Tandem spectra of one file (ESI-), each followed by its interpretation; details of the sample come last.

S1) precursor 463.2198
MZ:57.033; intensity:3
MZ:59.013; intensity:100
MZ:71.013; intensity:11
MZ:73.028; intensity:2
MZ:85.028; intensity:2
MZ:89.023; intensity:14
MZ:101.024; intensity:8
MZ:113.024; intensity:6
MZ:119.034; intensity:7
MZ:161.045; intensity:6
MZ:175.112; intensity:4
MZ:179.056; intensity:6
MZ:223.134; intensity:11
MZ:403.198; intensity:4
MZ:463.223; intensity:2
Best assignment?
Tentative formulas, best first: C22H31N4O7- (93% of fragment height). Energy setting: 27.5.

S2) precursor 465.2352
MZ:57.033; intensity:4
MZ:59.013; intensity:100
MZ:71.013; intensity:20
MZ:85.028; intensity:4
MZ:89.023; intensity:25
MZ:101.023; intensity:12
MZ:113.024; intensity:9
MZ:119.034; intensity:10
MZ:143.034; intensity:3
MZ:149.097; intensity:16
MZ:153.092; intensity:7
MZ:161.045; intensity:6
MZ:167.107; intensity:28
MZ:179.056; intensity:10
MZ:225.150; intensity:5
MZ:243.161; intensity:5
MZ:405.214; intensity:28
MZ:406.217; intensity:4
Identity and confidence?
Losses from the precursor: C2H4O2 to 405.214. Tentative formulas, best first: C22H33N4O7- (85% of fragment height). Energy setting: 27.5.

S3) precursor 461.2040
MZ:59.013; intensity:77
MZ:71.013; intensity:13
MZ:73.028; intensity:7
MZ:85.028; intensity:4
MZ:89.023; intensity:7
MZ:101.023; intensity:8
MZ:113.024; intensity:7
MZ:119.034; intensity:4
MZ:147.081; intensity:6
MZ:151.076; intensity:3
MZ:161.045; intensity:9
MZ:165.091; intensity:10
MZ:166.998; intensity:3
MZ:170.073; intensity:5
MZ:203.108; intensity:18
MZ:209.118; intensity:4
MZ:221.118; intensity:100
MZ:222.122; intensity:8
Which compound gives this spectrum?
Tentative formulas, best first: C22H29N4O7- (93% of fragment height). Energy setting: 27.5.

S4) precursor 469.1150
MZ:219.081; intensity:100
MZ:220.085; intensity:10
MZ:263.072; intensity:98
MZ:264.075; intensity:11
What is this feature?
Tentative composition C24H21O10-. Estimated probability 0.51. Energy setting: 27.5.
Annotated peaks: m/z 263.072 C17H11O3- | m/z 219.081 C16H11O-

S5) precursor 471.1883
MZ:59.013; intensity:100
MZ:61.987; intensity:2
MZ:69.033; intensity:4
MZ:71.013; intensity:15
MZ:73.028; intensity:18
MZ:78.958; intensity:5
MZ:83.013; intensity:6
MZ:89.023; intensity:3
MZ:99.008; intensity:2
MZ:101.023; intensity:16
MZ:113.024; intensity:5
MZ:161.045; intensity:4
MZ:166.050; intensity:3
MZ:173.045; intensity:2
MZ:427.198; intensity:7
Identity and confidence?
Tentative formulas, best first: C23H27N4O7- (85% of fragment height). Energy setting: 27.5.

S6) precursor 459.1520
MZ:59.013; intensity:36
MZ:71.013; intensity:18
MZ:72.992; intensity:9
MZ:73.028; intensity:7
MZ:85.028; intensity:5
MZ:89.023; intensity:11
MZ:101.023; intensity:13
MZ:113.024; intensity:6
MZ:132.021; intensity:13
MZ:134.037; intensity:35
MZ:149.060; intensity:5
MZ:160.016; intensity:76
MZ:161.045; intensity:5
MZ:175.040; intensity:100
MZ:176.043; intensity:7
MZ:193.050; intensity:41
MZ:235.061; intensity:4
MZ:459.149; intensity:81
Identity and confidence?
Tentative formulas, best first: C21H23N4O8- (87% of fragment height). Energy setting: 27.5.

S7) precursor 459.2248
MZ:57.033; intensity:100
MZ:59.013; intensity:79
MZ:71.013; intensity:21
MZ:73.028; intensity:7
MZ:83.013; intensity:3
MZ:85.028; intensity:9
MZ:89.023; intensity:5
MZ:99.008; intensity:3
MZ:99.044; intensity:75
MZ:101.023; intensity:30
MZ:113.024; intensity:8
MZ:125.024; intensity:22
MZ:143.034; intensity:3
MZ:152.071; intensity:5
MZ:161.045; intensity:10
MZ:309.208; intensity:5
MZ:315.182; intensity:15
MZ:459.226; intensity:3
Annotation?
Tentative formulas, best first: C23H31N4O6- (96% of fragment height). Energy setting: 27.5.

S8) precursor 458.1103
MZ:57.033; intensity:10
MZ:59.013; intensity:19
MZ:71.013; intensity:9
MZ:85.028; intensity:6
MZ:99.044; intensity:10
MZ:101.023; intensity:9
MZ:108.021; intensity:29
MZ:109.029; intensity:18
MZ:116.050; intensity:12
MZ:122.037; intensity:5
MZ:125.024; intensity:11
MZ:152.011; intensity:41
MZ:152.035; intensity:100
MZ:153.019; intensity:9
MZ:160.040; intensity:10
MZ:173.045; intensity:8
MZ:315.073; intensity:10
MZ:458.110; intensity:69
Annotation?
Small ions: 122.037 C5H4N3O-, 108.021 C4H2N3O-. Tentative formulas, best first: C23H16N5O6- (88% of fragment height). Energy setting: 27.5.

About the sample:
Source given for the study: Musa balbisiana
Acquired on: Q Exactive
Dataset: Reference metabolome of Musa balbisiana, several tissues, redundant spectra removed
